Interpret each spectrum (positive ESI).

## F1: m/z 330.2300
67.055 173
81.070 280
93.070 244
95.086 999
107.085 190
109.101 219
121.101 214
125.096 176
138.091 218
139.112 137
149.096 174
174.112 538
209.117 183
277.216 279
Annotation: Low-mass fragments fit 121.101 C9H13+, 109.101 C8H13+, 107.085 C8H11+, 95.086 C7H11+, 93.070 C7H9+, 81.070 C6H9+, 67.055 C5H7+. Elutes at 2.9 min.

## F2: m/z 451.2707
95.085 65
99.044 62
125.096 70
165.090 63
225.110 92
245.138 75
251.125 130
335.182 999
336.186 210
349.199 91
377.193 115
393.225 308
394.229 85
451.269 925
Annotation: Tentative composition C25H39O7+. A better scan would help confirm this. Elutes at 2.9 min.

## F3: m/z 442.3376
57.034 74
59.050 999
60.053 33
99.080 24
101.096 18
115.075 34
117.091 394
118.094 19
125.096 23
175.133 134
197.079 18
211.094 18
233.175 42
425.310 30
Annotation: [M+NH4]+ of C21H44O8, probably PPG (7), CC(O)COC(C)COC(C)COC(C)COC(C)COC(C)COC(C)CO. (p = 0.85). Elutes at 2.9 min.
Peak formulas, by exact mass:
  57.034 C3H5O+
  59.050 C3H7O+
  117.091 C6H13O2+
  175.133 C9H19O3+
  233.175 C12H25O4+
Candidates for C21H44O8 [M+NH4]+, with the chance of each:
  PPG (7), CC(O)COC(C)COC(C)COC(C)COC(C)COC(C)COC(C)CO, p=0.85
  CC(O)COCC(C)OCC(C)OCC(C)OCC(C)OCC(C)OCC(C)O, p=0.03
  something else, p=0.12

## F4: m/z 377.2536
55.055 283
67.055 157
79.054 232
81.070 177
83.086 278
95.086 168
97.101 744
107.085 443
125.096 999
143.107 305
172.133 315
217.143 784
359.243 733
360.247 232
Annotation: Tentative composition C19H37O7+. Elutes at 2.9 min.
Peak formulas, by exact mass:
  55.055 C4H7+
  67.055 C5H7+
  79.054 C6H7+
  81.070 C6H9+
  83.086 C6H11+
  95.086 C7H11+
  97.101 C7H13+
  107.085 C8H11+
  125.096 C8H13O+
  143.107 C8H15O2+
  217.143 C11H21O4+
  359.243 C19H35O6+

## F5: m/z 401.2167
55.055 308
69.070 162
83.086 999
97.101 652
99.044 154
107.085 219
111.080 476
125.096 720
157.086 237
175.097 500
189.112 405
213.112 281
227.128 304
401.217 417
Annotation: Tentative composition C20H33O8+. (p = 0.70). Elutes at 2.9 min.
Peak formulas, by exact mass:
  55.055 C4H7+
  69.070 C5H9+
  83.086 C6H11+
  97.101 C7H13+
  99.044 C5H7O2+
  107.085 C8H11+
  111.080 C7H11O+
  125.096 C8H13O+
  157.086 C8H13O3+
  175.097 C8H15O4+
  189.112 C9H17O4+
  213.112 C11H17O4+
  227.128 C12H19O4+
  401.217 C20H33O8+ precursor

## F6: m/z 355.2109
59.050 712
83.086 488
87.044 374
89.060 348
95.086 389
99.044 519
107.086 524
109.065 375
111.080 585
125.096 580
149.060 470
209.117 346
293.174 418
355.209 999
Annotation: Tentative composition C19H31O6+. (p = 0.81). Elutes at 2.8 min.
Peak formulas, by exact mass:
  59.050 C3H7O+
  83.086 C6H11+
  87.044 C4H7O2+
  89.060 C4H9O2+
  95.086 C7H11+
  99.044 C5H7O2+
  107.086 C8H11+
  109.065 C7H9O+
  111.080 C7H11O+
  125.096 C8H13O+
  149.060 C9H9O2+
  209.117 C12H17O3+
  293.174 C17H25O4+
  355.209 C19H31O6+ precursor

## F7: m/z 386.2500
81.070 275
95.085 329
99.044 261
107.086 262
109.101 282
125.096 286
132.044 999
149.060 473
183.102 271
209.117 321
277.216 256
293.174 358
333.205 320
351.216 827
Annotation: Low-mass fragments fit 109.101 C8H13+, 107.086 C8H11+, 95.085 C7H11+, 81.070 C6H9+. Elutes at 2.8 min.

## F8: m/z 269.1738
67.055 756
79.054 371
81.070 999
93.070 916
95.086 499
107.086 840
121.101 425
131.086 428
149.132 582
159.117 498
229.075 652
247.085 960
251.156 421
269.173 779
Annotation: Low-mass fragments fit 149.132 C11H17+, 121.101 C9H13+, 107.086 C8H11+, 95.086 C7H11+, 93.070 C7H9+, 81.070 C6H9+, 79.054 C6H7+, 67.055 C5H7+. Elutes at 2.8 min.

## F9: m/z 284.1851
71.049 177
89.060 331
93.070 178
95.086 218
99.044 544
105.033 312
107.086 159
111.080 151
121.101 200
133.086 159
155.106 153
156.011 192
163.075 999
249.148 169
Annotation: Tentative composition C15H26NO4+. (p = 0.81). Elutes at 2.9 min.
Peak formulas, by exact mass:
  71.049 C4H7O+
  93.070 C7H9+
  95.086 C7H11+
  99.044 C5H7O2+
  105.033 C7H5O+
  107.086 C8H11+
  111.080 C7H11O+
  121.101 C9H13+
  155.106 C9H15O2+
  249.148 C15H21O3+

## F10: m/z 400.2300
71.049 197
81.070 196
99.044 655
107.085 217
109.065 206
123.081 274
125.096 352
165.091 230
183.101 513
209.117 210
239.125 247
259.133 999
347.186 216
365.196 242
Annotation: Likely formula C20H30O7 ([M+NH4]+, ion C20H34NO7+). (p = 0.89). Elutes at 2.8 min.
Peak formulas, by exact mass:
  71.049 C4H7O+
  81.070 C6H9+
  99.044 C5H7O2+
  107.085 C8H11+
  109.065 C7H9O+
  123.081 C8H11O+
  125.096 C8H13O+
  165.091 C10H13O2+
  183.101 C10H15O3+
  209.117 C12H17O3+
  347.186 C20H27O5+
  365.196 C20H29O6+

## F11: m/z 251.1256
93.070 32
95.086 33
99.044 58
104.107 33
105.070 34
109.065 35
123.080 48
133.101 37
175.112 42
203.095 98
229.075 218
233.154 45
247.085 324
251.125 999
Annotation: Likely formula C12H20O4 ([M+Na]+, ion C12H20NaO4+). Elutes at 2.8 min.

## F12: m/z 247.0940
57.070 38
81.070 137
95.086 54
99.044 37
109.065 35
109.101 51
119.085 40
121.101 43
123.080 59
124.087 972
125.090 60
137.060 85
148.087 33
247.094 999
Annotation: Tentative composition C12H16NaO4+. (p = 0.63). Elutes at 2.8 min.
Peak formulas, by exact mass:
  81.070 C6H9+
  95.086 C7H11+
  109.101 C8H13+
  119.085 C9H11+
  121.101 C9H13+
  123.080 C8H11O+
  137.060 C8H9O2+
  247.094 C12H16NaO4+ precursor

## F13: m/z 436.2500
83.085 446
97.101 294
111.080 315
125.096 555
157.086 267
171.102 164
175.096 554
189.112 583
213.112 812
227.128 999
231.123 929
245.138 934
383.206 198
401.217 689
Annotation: Tentative composition C20H38NO9+. Elutes at 2.9 min.
Peak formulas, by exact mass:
  83.085 C6H11+
  97.101 C7H13+
  111.080 C7H11O+
  125.096 C8H13O+
  157.086 C8H13O3+
  171.102 C9H15O3+
  175.096 C8H15O4+
  189.112 C9H17O4+
  213.112 C11H17O4+
  227.128 C12H19O4+
  231.123 C11H19O5+
  245.138 C12H21O5+
  383.206 C20H31O7+
  401.217 C20H33O8+

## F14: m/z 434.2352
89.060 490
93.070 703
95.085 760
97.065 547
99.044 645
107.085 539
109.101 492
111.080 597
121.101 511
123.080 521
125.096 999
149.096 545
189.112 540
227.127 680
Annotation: Tentative composition C24H36NO4S+. A better scan would help confirm this. (p = 0.70). Elutes at 2.9 min.
Peak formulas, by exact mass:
  93.070 C7H9+
  95.085 C7H11+
  97.065 C6H9O+
  99.044 C5H7O2+
  107.085 C8H11+
  109.101 C8H13+
  111.080 C7H11O+
  121.101 C9H13+
  123.080 C8H11O+
  125.096 C8H13O+
  149.096 C10H13O+
  189.112 C9H17O4+
  227.127 C12H19O4+

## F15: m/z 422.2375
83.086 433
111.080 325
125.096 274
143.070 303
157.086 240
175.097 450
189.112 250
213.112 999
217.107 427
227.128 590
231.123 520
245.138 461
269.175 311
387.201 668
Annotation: Tentative composition C19H36NO9+. Elutes at 2.8 min.
Peak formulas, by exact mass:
  83.086 C6H11+
  111.080 C7H11O+
  125.096 C8H13O+
  143.070 C7H11O3+
  157.086 C8H13O3+
  175.097 C8H15O4+
  189.112 C9H17O4+
  213.112 C11H17O4+
  217.107 C10H17O5+
  227.128 C12H19O4+
  231.123 C11H19O5+
  245.138 C12H21O5+
  269.175 C15H25O4+
  387.201 C19H31O8+

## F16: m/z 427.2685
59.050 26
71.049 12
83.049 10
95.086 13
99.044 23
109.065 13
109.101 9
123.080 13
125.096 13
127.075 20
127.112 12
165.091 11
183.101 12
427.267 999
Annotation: Tentative composition C21H40NaO7+. Another ion of the same compound would help confirm this. (p = 0.60). Elutes at 2.8 min.
Peak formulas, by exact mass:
  59.050 C3H7O+
  71.049 C4H7O+
  83.049 C5H7O+
  95.086 C7H11+
  99.044 C5H7O2+
  109.065 C7H9O+
  109.101 C8H13+
  123.080 C8H11O+
  125.096 C8H13O+
  127.075 C7H11O2+
  127.112 C8H15O+
  165.091 C10H13O2+
  183.101 C10H15O3+
  427.267 C21H40NaO7+ precursor

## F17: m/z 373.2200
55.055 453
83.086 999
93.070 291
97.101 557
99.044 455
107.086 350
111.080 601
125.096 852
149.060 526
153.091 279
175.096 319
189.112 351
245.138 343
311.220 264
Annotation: Likely formula C19H32O7 ([M+H]+, ion C19H33O7+). (p = 0.70). Elutes at 2.8 min.
Peak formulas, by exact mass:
  55.055 C4H7+
  83.086 C6H11+
  93.070 C7H9+
  97.101 C7H13+
  99.044 C5H7O2+
  107.086 C8H11+
  111.080 C7H11O+
  125.096 C8H13O+
  149.060 C9H9O2+
  153.091 C9H13O2+
  175.096 C8H15O4+
  189.112 C9H17O4+
  245.138 C12H21O5+
  311.220 C18H31O4+

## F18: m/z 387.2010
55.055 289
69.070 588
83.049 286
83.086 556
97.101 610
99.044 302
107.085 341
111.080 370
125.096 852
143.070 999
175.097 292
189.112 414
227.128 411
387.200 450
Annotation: Likely formula C19H30O8 ([M+H]+, ion C19H31O8+). A better scan would help confirm this. (p = 0.71). Elutes at 2.8 min.
Peak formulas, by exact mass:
  55.055 C4H7+
  69.070 C5H9+
  83.049 C5H7O+
  83.086 C6H11+
  97.101 C7H13+
  99.044 C5H7O2+
  107.085 C8H11+
  111.080 C7H11O+
  125.096 C8H13O+
  143.070 C7H11O3+
  175.097 C8H15O4+
  189.112 C9H17O4+
  227.128 C12H19O4+
  387.200 C19H31O8+ precursor

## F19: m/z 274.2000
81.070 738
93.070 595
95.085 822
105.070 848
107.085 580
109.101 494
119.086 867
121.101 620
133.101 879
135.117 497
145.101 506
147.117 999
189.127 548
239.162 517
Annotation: Tentative composition C14H28NO4+. (p = 0.78). Elutes at 2.8 min.
Peak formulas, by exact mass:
  81.070 C6H9+
  93.070 C7H9+
  95.085 C7H11+
  105.070 C8H9+
  107.085 C8H11+
  109.101 C8H13+
  119.086 C9H11+
  121.101 C9H13+
  133.101 C10H13+
  135.117 C10H15+
  145.101 C11H13+
  147.117 C11H15+
  189.127 C13H17O+

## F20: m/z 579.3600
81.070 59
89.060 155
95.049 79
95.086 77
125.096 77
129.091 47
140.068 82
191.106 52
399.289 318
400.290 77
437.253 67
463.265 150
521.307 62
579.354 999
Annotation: Low-mass fragments fit 95.086 C7H11+, 89.060 C4H9O2+, 81.070 C6H9+. Possible markers: 89.060 (polyethylene glycol unit). Elutes at 2.9 min.

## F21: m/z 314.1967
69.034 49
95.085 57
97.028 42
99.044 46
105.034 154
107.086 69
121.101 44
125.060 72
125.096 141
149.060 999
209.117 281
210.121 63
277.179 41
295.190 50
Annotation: Tentative composition C16H28NO5+. Another ion of the same compound would help confirm this. (p = 0.89). Elutes at 2.8 min.
Peak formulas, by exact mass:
  69.034 C4H5O+
  95.085 C7H11+
  97.028 C5H5O2+
  99.044 C5H7O2+
  105.034 C7H5O+
  107.086 C8H11+
  121.101 C9H13+
  125.060 C7H9O2+
  125.096 C8H13O+
  149.060 C9H9O2+
  209.117 C12H17O3+

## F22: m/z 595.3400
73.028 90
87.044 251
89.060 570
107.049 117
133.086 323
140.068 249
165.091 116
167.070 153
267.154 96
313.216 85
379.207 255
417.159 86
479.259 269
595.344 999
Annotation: Low-mass fragments fit 89.060 C4H9O2+, 87.044 C4H7O2+, 73.028 C3H5O2+. Possible markers: 89.060 (polyethylene glycol unit). Elutes at 2.8 min.

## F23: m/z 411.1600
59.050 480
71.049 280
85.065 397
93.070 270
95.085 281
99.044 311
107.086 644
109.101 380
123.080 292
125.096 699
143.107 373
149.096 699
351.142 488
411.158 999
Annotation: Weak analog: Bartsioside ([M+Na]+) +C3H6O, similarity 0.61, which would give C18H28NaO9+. Ranked ion formulas (unconfirmed): C15H27N2O11+ (score 0.25, explains 100%). Low-mass fragments fit 109.101 C8H13+, 107.086 C8H11+, 95.085 C7H11+, 93.070 C7H9+, 71.049 C4H7O+, 59.050 C3H7O+. Elutes at 2.9 min.

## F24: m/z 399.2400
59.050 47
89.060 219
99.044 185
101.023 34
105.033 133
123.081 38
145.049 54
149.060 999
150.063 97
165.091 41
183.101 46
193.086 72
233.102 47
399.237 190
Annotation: Tentative composition C21H35O7+. (p = 0.57). Elutes at 2.9 min.
Peak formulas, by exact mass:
  59.050 C3H7O+
  89.060 C4H9O2+
  99.044 C5H7O2+
  105.033 C7H5O+
  145.049 C6H9O4+
  149.060 C9H9O2+
  165.091 C10H13O2+
  183.101 C10H15O3+
  193.086 C11H13O3+
  233.102 C10H17O6+
  399.237 C21H35O7+ precursor
Candidates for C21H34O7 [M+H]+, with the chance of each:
  CCCCOCCOCCOCCOCCOCCOC(=O)c1ccccc1, p=0.46
  something else, p=0.54

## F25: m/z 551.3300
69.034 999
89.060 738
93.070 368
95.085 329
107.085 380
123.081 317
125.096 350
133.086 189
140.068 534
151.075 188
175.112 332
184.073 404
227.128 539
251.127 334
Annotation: Low-mass fragments fit 107.085 C8H11+, 95.085 C7H11+, 93.070 C7H9+, 89.060 C4H9O2+. Possible markers: 89.060 (polyethylene glycol unit). Elutes at 2.9 min.

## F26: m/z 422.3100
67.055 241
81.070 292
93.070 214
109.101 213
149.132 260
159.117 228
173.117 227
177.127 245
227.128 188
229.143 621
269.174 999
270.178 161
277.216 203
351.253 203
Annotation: Tentative composition C21H44NO7+. (p = 0.90). Elutes at 2.8 min.
Peak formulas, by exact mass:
  67.055 C5H7+
  81.070 C6H9+
  93.070 C7H9+
  109.101 C8H13+
  149.132 C11H17+
  159.117 C12H15+
  173.117 C9H17O3+
  177.127 C12H17O+
  227.128 C12H19O4+
  229.143 C12H21O4+
  277.216 C18H29O2+
  351.253 C21H35O4+

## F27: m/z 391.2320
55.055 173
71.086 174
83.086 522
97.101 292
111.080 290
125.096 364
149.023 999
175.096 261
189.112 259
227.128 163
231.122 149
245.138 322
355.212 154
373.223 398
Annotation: Tentative composition C19H35O8+. Elutes at 2.8 min.
Peak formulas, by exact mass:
  55.055 C4H7+
  71.086 C5H11+
  83.086 C6H11+
  97.101 C7H13+
  111.080 C7H11O+
  125.096 C8H13O+
  149.023 C8H5O3+
  175.096 C8H15O4+
  189.112 C9H17O4+
  227.128 C12H19O4+
  231.122 C11H19O5+
  245.138 C12H21O5+
  355.212 C19H31O6+
  373.223 C19H33O7+

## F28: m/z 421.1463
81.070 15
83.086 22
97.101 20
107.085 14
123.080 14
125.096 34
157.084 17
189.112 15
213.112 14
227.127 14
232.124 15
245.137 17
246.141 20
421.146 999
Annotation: Tentative composition C19H26NaO9+. Another ion of the same compound would help confirm this. (p = 0.52). Elutes at 2.9 min.
Peak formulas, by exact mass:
  81.070 C6H9+
  83.086 C6H11+
  97.101 C7H13+
  107.085 C8H11+
  123.080 C8H11O+
  125.096 C8H13O+
  157.084 C6H14NaO3+
  189.112 C9H17O4+
  213.112 C11H17O4+
  232.124 C18H16+•
  421.146 C19H26NaO9+ precursor

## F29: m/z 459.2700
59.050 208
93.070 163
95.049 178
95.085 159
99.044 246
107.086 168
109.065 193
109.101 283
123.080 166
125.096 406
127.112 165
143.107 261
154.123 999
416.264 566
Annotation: Likely formula C22H38N2O8 ([M+H]+, ion C22H39N2O8+). (p = 0.89). Elutes at 2.8 min.
Peak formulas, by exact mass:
  59.050 C3H7O+
  93.070 C7H9+
  95.049 C6H7O+
  95.085 C7H11+
  99.044 C5H7O2+
  107.086 C8H11+
  109.065 C7H9O+
  109.101 C8H13+
  123.080 C8H11O+
  125.096 C8H13O+
  127.112 C8H15O+
  143.107 C8H15O2+
  154.123 C9H16NO+
  416.264 C21H38NO7+

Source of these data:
Sample origin: Homo sapiens
Acquired on: Q Exactive
Time: day 7
Method: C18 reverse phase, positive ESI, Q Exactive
Material: oral cavity swab
Extract: ethanol-water (9:1)
